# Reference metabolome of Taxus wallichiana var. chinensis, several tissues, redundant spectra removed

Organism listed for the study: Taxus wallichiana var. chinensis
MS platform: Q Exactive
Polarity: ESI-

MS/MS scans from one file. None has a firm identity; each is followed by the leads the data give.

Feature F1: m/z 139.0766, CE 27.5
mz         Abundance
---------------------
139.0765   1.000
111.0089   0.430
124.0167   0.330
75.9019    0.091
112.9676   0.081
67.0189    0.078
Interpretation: Ion C8H11O2-, likely [M-H]- of C8H12O2; structure open.

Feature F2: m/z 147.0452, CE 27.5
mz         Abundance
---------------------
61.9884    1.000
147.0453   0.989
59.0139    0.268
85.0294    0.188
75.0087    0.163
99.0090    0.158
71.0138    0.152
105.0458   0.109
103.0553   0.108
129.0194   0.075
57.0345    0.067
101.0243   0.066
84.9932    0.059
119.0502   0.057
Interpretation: The ion is C9H7O2-.

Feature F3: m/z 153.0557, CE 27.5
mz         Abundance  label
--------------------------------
123.0452   1.000      C7H7O2- (loss of CH2O)
153.0557   0.891      C8H9O3- (precursor)
109.0295   0.873      C6H5O2- (loss of C2H4O)
81.0346    0.615      C5H5O- (loss of C3H4O2)
95.0502    0.199      C6H7O- (loss of C2H2O2)
97.0295    0.199      C5H5O2- (loss of C3H4O)
67.0189    0.117      C4H3O- (loss of C4H6O2)
137.9961   0.114
109.0660   0.078      C7H9O- (loss of CO2)
110.0009   0.065
69.0345    0.059      C4H5O- (loss of C4H4O2)
91.0551    0.056      C7H7- (loss of CH2O3)
111.0454   0.045      C6H7O2- (loss of C2H2O)
125.0245   0.042      C6H5O3- (loss of C2H4)
Interpretation: Tentatively Hydroxytyrosol, OCCc1ccc(O)c(O)c1 (C8H10O3, [M-H]-). Class: Phenols. Confidence 0.64.
Ranked candidates for C8H10O3 [M-H]-: 64% Hydroxytyrosol, OCCc1ccc(O)c(O)c1 | 6% 5-hydroxy-2-oxabicyclo[3.3.1]non-7-en-6-one, O=C1C=CC2CC1(O)CCO2 | 4% 4-hydroxy-4-(2-hydroxyethyl)cyclohexa-2,5-dien-1-one, O=C1C=CC(O)(CCO)C=C1 | 26% other

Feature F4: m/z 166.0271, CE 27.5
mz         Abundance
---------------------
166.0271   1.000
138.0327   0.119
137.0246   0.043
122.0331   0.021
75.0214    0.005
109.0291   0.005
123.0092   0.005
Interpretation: Formula candidates: C4H9NO4P- (69% of fragment height). Neutral losses: CO to 138.0327.

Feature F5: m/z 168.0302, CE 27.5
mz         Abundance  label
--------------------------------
168.0302   1.000      C7H6NO4- (precursor)
166.0145   0.693
138.0197   0.587      C6H4NO3- (loss of CH2O)
108.0218   0.136      C6H4O2-•
122.0249   0.029      C6H4NO2- (loss of CH2O2)
Interpretation: The ion is C7H6NO4-. Confidence 1.00.

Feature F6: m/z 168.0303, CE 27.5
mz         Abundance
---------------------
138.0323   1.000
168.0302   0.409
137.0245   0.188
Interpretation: Ion C7H6NO4-, likely [M-H]- of C7H7NO4; structure open.

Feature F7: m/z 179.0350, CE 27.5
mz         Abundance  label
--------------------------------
135.0453   1.000      C8H7O2- (loss of CO2)
179.0350   0.151      C9H7O4- (precursor)
Interpretation: Likely Caffeic acid, O=C(O)C=Cc1ccc(O)c(O)c1 (C9H8O4, [M-H]-). Class: Cinnamic acids and derivatives. Confidence 0.87.
Ranked candidates for C9H8O4 [M-H]-: 87% Caffeic acid, O=C(O)C=Cc1ccc(O)c(O)c1 | 13% other

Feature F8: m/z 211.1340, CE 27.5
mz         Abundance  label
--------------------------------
211.1341   1.000      C12H19O3- (precursor)
183.1391   0.179      C11H19O2- (loss of CO)
193.1234   0.043      C12H17O2- (loss of H2O)
167.1442   0.010      C11H19O- (loss of CO2)
Interpretation: Probably FA 12:2;O, C12H20O3, as [M-H]-. Confidence 0.76.

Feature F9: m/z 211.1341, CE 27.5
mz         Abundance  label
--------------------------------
211.1341   1.000      C12H19O3- (precursor)
183.1389   0.184      C11H19O2- (loss of CO)
193.1239   0.035      C12H17O2- (loss of H2O)
59.0137    0.033      C2H3O2-
184.0632   0.030
167.1438   0.023      C11H19O- (loss of CO2)
166.9388   0.020
167.1058   0.016
Interpretation: Probably FA 12:2;O, C12H20O3, as [M-H]-. Confidence 0.74.

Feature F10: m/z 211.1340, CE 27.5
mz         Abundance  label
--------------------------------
211.1340   1.000      C12H19O3- (precursor)
183.1390   0.166      C11H19O2- (loss of CO)
193.1232   0.031      C12H17O2- (loss of H2O)
167.1445   0.013      C11H19O- (loss of CO2)
167.1079   0.008      C10H15O2- (loss of C2H4O)
Interpretation: Probably FA 12:2;O, C12H20O3, as [M-H]-. Confidence 0.76.

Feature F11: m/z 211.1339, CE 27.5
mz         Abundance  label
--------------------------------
211.1340   1.000      C12H19O3- (precursor)
183.1388   0.157      C11H19O2- (loss of CO)
193.1226   0.039      C12H17O2- (loss of H2O)
167.1441   0.010      C11H19O- (loss of CO2)
Interpretation: Probably FA 12:2;O, C12H20O3, as [M-H]-. Confidence 0.76.

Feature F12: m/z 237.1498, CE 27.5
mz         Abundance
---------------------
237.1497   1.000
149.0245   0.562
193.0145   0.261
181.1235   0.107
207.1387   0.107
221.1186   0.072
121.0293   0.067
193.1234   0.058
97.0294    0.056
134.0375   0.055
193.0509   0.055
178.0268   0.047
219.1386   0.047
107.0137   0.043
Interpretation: The ion is C14H21O3-.

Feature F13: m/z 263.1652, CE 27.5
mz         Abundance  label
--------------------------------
263.1650   1.000      C16H23O3- (precursor)
219.1391   0.665      C14H19O2- (loss of C2H4O)
97.0659    0.267      C6H9O-
121.1023   0.229      C9H13-
157.0871   0.120      C8H13O3-
147.0816   0.066      C10H11O-
95.0503    0.056      C6H7O-
93.0345    0.040      C6H5O-
59.0139    0.039      C2H3O2-
Interpretation: A weak lead: FA 16:4;O, C16H24O3, [M-H]-. Confidence 0.78.

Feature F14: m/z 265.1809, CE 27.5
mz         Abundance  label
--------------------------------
265.1807   1.000      C16H25O3- (precursor)
167.1077   0.421      C10H15O2- (loss of C6H10O)
247.1706   0.225      C16H23O2- (loss of H2O)
195.1027   0.108      C11H15O3- (loss of C5H10)
59.0137    0.074      C2H3O2-
221.1542   0.034      C14H21O2- (loss of C2H4O)
96.9598    0.033
203.1799   0.033      C15H23- (loss of CH2O3)
151.1125   0.028      C10H15O-
155.0715   0.020      C8H11O3-
203.9583   0.017
236.0860   0.017
Interpretation: Probably FA 16:3;O, C16H26O3, as [M-H]-. Confidence 0.71.

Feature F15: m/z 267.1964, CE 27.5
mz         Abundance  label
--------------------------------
267.1965   1.000      C16H27O3- (precursor)
167.1077   0.372      C10H15O2-
249.1861   0.354      C16H25O2- (loss of H2O)
59.0138    0.136      C2H3O2-
149.0971   0.023      C10H13O-
Interpretation: A weak lead: FA 16:2;O, C16H28O3, [M-H]-. Confidence 0.70.

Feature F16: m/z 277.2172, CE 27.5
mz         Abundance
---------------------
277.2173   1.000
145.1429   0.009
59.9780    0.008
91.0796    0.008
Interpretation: Ion formula probably C18H29O2-.

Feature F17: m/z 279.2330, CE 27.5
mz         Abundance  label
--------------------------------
279.2330   1.000      C18H31O2- (precursor)
59.0138    0.005      C2H3O2-
150.8833   0.005
261.2236   0.005      C18H29O- (loss of H2O)
Interpretation: Probably FA 18:2, C18H32O2, as [M-H]-. Confidence 0.82.

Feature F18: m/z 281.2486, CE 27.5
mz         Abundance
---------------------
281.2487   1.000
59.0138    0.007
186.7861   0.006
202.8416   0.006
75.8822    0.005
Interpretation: Ion C18H33O2-, likely [M-H]- of C18H34O2; structure open.

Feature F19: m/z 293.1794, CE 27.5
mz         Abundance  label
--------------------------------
293.1794   1.000      C14H29O4S- (precursor)
96.9600    0.766      HO4S-
221.1545   0.043      C14H21O2- (loss of H8O2S)
Interpretation: [M-H]- of C14H30O4S; a weak lead is Myristyl sulfate, CCCCCCCCCCCCCCOS(=O)(=O)O or something close to it. Class: Organic sulfuric acids and derivatives. Confidence 0.51.
Ranked candidates for C14H30O4S [M-H]-: 51% Myristyl sulfate, CCCCCCCCCCCCCCOS(=O)(=O)O | 11% sodium-tetradecyl-sulfate, CCCCC(CC)CCC(CC(C)C)OS(=O)(=O)O | 38% other

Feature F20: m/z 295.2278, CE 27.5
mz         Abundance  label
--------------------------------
295.2279   1.000      C18H31O3- (precursor)
277.2176   0.204      C18H29O2- (loss of H2O)
195.1388   0.175      C12H19O2-
59.0138    0.016      C2H3O2-
113.0969   0.013      C7H13O-
179.1443   0.010      C12H19O-
181.1232   0.010      C11H17O2-
252.7779   0.010
143.0644   0.009
Interpretation: A weak lead: FA 18:2;O, C18H32O3, [M-H]-. Confidence 0.54.

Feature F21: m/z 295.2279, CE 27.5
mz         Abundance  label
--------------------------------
295.2279   1.000      C18H31O3- (precursor)
277.2171   0.171      C18H29O2- (loss of H2O)
195.1393   0.165      C12H19O2-
113.0973   0.021      C7H13O-
59.0138    0.018      C2H3O2-
287.3518   0.011
Interpretation: A weak lead: FA 18:2;O, C18H32O3, [M-H]-. Confidence 0.54.

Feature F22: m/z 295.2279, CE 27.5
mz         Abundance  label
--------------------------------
295.2279   1.000      C18H31O3- (precursor)
277.2174   0.544      C18H29O2- (loss of H2O)
171.1027   0.383      C9H15O3-
Interpretation: Probably FA 18:2;O, C18H32O3, as [M-H]-. Confidence 0.77.

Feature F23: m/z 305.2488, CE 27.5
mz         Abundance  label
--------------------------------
305.2485   1.000      C20H33O2- (precursor)
59.0138    0.113      C2H3O2-
261.2229   0.054      C18H29O- (loss of C2H4O)
125.0239   0.051
96.9600    0.039
55.9351    0.027
265.2128   0.025
Interpretation: A weak lead: FA 20:3, C20H34O2, [M-H]-. Confidence 0.52.

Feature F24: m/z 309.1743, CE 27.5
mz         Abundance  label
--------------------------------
309.1744   1.000      C14H29O5S- (precursor)
96.9601    0.616      HO4S-
79.9574    0.028
Interpretation: [M-H]- of C14H30O5S; probably C12-ae1s (tentative), CCCCCCCCCCCCOCCOS(=O)(=O)O or a near isomer. Class: Organic sulfuric acids and derivatives. Confidence 0.81.
Ranked candidates for C14H30O5S [M-H]-: 81% C12-ae1s (tentative), CCCCCCCCCCCCOCCOS(=O)(=O)O | 19% other

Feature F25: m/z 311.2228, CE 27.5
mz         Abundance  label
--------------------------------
311.2229   1.000      C18H31O4- (precursor)
296.1054   0.247
211.1340   0.170      C12H19O3-
293.2126   0.109      C18H29O3- (loss of H2O)
171.1029   0.076      C9H15O3-
197.1183   0.071      C11H17O3-
129.0921   0.059      C7H13O2-
181.1234   0.050      C11H17O2-
199.1344   0.039      C11H19O3-
183.1394   0.037      C11H19O2-
113.0972   0.035      C7H13O-
139.1128   0.034      C9H15O-
169.1236   0.020      C10H17O2-
59.0137    0.018      C2H3O2-
Interpretation: The ion is C18H31O4-. Confidence 1.00.

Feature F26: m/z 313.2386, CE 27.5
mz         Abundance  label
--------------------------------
313.2384   1.000      C18H33O4- (precursor)
295.2278   0.224      C18H31O3- (loss of H2O)
157.0869   0.084      C8H13O3-
277.2167   0.030      C18H29O2- (loss of 2 H2O)
298.0843   0.022
311.2243   0.019
169.1235   0.013      C10H17O2-
Interpretation: A weak lead: FA 18:1;O2, C18H34O4, [M-H]-. Confidence 0.51.

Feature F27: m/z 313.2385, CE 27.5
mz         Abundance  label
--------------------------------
313.2373   1.000      C18H33O4- (precursor)
183.1389   0.393      C11H19O2-
129.0923   0.228      C7H13O2-
99.0815    0.131      C6H11O-
215.1076   0.098
295.2259   0.093
295.1698   0.067
214.0989   0.064
252.1147   0.031
195.1396   0.027      C12H19O2-
298.1565   0.020
297.1464   0.018
Interpretation: Ion formula probably C18H33O4-. The call may need more than this one scan. Confidence 0.84.

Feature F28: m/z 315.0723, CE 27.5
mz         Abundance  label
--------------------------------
153.0193   1.000      C7H5O4-
109.0295   0.418      C6H5O2-
315.0726   0.283      C13H15O9- (precursor)
Interpretation: [M-H]- of C13H16O9; a weak lead is 2,3-dihydroxybenzoic acid 3-O-glucoside, O=C(O)c1cccc(OC2OC(CO)C(O)C(O)C2O)c1O or something close to it. Class: Organooxygen compounds. Confidence 0.51.
Ranked candidates for C13H16O9 [M-H]-: 18% 2,3-dihydroxybenzoic acid 3-O-glucoside, O=C(O)c1cccc(OC2OC(CO)C(O)C(O)C2O)c1O | 9% Protocatechuic acid 3-glucoside, O=C(O)c1ccc(O)c(OC2OC(CO)C(O)C(O)C2O)c1 | 6% Protocatechuic acid 4-O-beta-glucoside, O=C(O)c1ccc(OC2OC(CO)C(O)C(O)C2O)c(O)c1 | 67% other

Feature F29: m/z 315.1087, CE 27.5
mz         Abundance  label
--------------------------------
153.0557   1.000      C8H9O3-
123.0452   0.493      C7H7O2-
315.1070   0.098      C14H19O8- (precursor)
297.0407   0.064
153.0206   0.045
Interpretation: [M-H]- of C14H20O8; a weak lead is Cimidahurinine, OCCc1ccc(O)c(OC2OC(CO)C(O)C(O)C2O)c1 or something close to it. Class: Organooxygen compounds. Confidence 0.50.
Ranked candidates for C14H20O8 [M-H]-: 10% 2-Hydroxy-4-(2-hydroxyethyl)phenyl-beta-D-glucopyranoside, OCCc1ccc(OC2OC(CO)C(O)C(O)C2O)c(O)c1 | 5% Cimidahurinine, OCCc1ccc(O)c(OC2OC(CO)C(O)C(O)C2O)c1 | 85% other
